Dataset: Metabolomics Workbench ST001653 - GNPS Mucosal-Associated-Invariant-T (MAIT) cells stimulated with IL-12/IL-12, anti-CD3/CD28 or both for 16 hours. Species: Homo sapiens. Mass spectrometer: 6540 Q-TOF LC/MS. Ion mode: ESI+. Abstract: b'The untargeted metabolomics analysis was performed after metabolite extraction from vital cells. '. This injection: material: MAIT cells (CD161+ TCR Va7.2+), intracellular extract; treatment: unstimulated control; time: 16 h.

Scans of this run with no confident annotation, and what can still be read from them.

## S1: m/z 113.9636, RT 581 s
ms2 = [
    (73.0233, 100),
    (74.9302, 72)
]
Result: Reads as inorganic or metal-containing ion. This scan alone may not settle the call.

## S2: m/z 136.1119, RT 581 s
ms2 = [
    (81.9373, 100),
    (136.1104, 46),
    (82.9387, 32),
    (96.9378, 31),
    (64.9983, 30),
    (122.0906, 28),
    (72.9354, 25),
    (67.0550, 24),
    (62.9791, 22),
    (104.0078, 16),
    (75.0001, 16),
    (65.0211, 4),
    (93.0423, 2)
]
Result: Tentative composition C9H14N+. Some main peaks are unassigned, so the spectrum may be mixed.

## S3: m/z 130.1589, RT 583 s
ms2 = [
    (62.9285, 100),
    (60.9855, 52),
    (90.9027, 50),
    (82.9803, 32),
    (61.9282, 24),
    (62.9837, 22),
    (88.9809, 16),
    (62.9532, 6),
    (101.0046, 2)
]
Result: Tentative composition C8H20N+. Some main peaks are unassigned, so the spectrum may be mixed.

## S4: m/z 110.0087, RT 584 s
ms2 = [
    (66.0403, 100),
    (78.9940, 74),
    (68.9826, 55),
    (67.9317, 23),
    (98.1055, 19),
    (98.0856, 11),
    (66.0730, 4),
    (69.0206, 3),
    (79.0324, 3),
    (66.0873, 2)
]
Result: Reads as inorganic or metal-containing ion. This scan alone may not settle the call.

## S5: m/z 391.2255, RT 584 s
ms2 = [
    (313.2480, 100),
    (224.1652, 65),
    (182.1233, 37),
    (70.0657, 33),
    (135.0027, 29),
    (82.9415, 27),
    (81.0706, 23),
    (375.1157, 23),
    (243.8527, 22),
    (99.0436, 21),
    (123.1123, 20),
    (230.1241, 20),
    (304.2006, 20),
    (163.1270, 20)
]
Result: Unknown.

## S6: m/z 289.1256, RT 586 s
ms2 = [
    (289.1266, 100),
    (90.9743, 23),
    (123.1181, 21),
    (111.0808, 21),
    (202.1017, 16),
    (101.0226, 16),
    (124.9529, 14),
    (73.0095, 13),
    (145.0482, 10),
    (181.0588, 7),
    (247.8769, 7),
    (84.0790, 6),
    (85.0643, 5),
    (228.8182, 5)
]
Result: Unassigned.

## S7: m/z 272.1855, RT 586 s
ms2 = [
    (74.0592, 100, "C3H8NO+ (C11H18O3 lost)"),
    (84.0800, 45, "C5H10N+ (C9H16O4 lost)"),
    (123.1161, 33, "C9H15+ (C5H11NO4 lost)"),
    (145.0491, 32, "C6H9O4+ (C8H17N lost)"),
    (189.9915, 31),
    (106.0870, 23, "C4H12NO2+ (C10H14O2 lost)"),
    (228.1410, 22),
    (88.0739, 21),
    (202.1085, 21),
    (156.1349, 13),
    (136.9202, 12),
    (142.0841, 12),
    (132.9946, 11),
    (115.0066, 11)
]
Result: Ion C14H26NO4+, likely [M+H]+ of C14H25NO4; structure open.
Structure candidates for C14H25NO4 [M+H]+, most likely first: (1-methoxy-2,2,6-trimethylpiperidin-4-yl) 4-oxopentanoate, CON1C(C)CC(OC(=O)CCC(C)=O)CC1(C)C, p=7%; CC(C=O)CC(=O)OC1CC(C)(C)N(O)C(C)(C)C1, p=4%; CC1(C)CC(OC(=O)C2CCOC2)CC(C)(C)N1O, p=3%; none of these, p=86%

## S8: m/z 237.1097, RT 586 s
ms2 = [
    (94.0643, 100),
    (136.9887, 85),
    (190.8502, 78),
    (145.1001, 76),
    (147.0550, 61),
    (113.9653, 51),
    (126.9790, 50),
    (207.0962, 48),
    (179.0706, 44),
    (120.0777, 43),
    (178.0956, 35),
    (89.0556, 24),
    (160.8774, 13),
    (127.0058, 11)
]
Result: No confident match or formula.

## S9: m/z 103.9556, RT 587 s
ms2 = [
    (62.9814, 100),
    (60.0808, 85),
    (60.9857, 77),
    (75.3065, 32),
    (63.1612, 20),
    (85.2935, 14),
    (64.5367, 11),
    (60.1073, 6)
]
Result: Reads as inorganic or metal-containing ion. This scan alone may not settle the call.

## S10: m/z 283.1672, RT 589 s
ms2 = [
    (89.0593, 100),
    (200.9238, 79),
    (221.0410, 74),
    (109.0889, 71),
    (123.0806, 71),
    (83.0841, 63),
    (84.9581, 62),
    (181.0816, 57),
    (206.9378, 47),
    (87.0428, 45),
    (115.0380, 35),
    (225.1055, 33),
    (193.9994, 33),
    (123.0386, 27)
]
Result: No confident match or formula.

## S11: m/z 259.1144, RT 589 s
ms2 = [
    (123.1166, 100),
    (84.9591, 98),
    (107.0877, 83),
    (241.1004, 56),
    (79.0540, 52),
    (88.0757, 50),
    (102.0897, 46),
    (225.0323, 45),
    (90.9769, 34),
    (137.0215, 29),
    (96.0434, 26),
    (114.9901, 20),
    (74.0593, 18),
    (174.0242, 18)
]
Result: Unknown.

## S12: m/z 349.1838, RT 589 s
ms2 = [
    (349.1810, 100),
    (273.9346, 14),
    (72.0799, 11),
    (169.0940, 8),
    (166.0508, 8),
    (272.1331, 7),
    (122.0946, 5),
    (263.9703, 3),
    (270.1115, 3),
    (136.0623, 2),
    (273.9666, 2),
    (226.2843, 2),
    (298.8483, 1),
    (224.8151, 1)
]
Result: Tentative composition C14H30NaO8+. This ion alone may not settle the call.

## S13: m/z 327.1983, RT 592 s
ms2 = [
    (89.0596, 100),
    (133.0853, 21),
    (185.1654, 19),
    (298.1349, 13),
    (310.1691, 12),
    (303.3608, 10),
    (67.0519, 10),
    (97.0656, 8, "C6H9O+"),
    (124.0448, 7),
    (267.1289, 7),
    (221.1356, 7),
    (271.1171, 7),
    (234.2023, 6),
    (309.9572, 5)
]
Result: Ion C18H31O3S+, likely [M+H]+ of C18H30O3S; structure open.
Structure candidates for C18H30O3S [M+H]+, most likely first: Dodecylbenzenesulfonic acid, CCCCCCCCCCCCc1ccc(S(=O)(=O)O)cc1, p=16%; none of these, p=84%

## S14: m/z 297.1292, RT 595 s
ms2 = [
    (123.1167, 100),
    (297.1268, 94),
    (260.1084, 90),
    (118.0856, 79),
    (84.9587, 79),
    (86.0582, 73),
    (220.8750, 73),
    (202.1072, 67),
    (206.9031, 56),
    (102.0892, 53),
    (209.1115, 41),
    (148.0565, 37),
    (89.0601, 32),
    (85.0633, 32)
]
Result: No annotation.

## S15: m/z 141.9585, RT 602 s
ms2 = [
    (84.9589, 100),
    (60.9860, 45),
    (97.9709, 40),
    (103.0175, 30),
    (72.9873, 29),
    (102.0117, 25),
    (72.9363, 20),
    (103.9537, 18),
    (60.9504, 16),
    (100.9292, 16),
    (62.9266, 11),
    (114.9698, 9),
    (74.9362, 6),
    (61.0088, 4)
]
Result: Reads as inorganic or metal-containing ion.

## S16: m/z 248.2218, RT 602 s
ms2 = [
    (106.0870, 100, "C4H12NO2+ (C9H18O lost)"),
    (88.0759, 97, "C4H10NO+ (C9H20O2 lost)"),
    (84.0816, 23, "C5H10N+ (C8H20O3 lost)"),
    (68.0485, 22, "C4H6N+ (C9H24O3 lost)"),
    (70.0638, 20),
    (222.1236, 19),
    (212.9458, 16),
    (198.9288, 16),
    (136.0616, 14),
    (107.0880, 14),
    (81.0695, 11, "C6H9+ (C7H21NO3 lost)"),
    (136.0195, 10),
    (84.0120, 10),
    (110.9883, 10)
]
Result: Ion C13H30NO3+, likely [M+H]+ of C13H29NO3; structure open.

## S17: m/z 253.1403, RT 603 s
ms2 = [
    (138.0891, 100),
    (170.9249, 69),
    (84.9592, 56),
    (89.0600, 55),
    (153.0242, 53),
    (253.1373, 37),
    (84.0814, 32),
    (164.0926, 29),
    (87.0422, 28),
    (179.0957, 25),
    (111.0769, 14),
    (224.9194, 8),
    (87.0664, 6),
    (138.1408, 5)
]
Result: No annotation.

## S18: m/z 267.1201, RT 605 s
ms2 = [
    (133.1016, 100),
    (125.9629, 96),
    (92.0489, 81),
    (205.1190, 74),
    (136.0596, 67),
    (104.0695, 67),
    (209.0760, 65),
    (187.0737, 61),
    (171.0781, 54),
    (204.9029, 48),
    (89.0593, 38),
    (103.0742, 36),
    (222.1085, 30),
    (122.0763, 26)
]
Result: No annotation.

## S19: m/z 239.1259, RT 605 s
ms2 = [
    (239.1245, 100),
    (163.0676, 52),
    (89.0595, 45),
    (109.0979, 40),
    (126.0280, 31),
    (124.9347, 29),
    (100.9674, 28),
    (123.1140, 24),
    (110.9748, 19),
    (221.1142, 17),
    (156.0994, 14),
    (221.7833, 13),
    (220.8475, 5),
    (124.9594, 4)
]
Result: Tentative composition C11H20NaO4+. This scan alone may not settle the call.

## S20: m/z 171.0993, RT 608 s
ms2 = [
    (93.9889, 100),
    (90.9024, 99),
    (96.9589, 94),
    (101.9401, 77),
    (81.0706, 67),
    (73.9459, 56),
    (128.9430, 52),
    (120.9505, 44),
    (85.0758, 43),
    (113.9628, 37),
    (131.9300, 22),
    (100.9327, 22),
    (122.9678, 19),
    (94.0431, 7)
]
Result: Unassigned.

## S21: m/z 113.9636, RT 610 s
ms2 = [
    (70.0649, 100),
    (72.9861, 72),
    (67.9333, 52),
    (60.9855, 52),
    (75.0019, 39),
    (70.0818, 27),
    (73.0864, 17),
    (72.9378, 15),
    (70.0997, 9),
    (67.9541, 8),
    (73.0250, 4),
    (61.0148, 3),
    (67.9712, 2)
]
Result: Reads as inorganic or metal-containing ion. This scan alone may not settle the call.

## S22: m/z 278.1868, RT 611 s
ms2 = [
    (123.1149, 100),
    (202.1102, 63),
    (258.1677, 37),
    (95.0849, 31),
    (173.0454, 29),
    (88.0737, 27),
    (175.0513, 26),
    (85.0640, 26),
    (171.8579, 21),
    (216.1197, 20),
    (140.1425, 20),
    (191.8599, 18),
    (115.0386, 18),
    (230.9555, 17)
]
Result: Not annotated.

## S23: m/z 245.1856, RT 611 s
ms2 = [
    (86.0961, 100, "C5H12N+ (C7H13NO3 lost)"),
    (88.0747, 23, "C4H10NO+ (C8H15NO2 lost)"),
    (106.0846, 22),
    (109.0663, 14),
    (62.9793, 11),
    (222.9884, 11),
    (73.0076, 9),
    (161.8988, 6),
    (182.8974, 4),
    (202.9982, 3),
    (182.0462, 3),
    (143.1399, 2),
    (130.8855, 2),
    (109.0939, 2)
]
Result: Ion C12H25N2O3+, likely [M+H]+ of C12H24N2O3; structure open.
Structure candidates for C12H24N2O3 [M+H]+, most likely first: Leucylleucine, CC(C)CC(N)C(=O)NC(CC(C)C)C(=O)O, p=22%; H-Leu-Ile-OH, CCC(C)C(NC(=O)C(N)CC(C)C)C(=O)O, p=6%; H-Ile-Leu-OH, CCC(C)C(N)C(=O)NC(CC(C)C)C(=O)O, p=4%; none of these, p=68%

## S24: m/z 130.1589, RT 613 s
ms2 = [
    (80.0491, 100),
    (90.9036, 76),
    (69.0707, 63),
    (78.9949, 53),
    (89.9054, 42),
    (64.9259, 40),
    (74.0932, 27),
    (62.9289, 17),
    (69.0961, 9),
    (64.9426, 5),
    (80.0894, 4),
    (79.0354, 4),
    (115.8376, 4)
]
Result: Ion formula C8H20N+; adduct and structure open. Some main peaks are unassigned, so the spectrum may be mixed.

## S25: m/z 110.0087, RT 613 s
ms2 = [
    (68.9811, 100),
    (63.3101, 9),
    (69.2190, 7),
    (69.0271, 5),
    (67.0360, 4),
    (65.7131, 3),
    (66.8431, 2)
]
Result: Reads as inorganic or metal-containing ion. This scan alone may not settle the call.

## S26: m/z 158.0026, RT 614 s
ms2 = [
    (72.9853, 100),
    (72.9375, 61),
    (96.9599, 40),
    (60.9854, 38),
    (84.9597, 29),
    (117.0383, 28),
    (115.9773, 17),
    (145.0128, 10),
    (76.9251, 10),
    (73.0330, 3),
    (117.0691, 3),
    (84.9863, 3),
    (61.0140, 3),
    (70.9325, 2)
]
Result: Reads as inorganic or metal-containing ion.

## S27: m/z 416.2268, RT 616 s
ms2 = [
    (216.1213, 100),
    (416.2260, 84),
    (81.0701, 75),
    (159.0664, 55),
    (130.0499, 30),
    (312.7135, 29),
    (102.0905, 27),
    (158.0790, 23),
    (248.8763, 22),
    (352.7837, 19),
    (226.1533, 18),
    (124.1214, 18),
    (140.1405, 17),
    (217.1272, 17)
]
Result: Ion formula C20H34NO8+; adduct and structure open. This scan alone may not settle the call.

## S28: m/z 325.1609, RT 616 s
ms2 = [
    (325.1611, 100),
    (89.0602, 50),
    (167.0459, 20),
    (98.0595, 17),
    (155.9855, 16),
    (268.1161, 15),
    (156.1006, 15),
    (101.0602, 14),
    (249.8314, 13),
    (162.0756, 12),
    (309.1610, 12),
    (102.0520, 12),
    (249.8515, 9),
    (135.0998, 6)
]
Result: Unassigned.

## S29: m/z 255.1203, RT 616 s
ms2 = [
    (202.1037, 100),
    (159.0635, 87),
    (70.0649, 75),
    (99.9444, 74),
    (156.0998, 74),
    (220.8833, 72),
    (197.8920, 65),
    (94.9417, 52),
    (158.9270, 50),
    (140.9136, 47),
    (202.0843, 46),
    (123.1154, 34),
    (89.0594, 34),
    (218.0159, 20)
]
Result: Unknown.
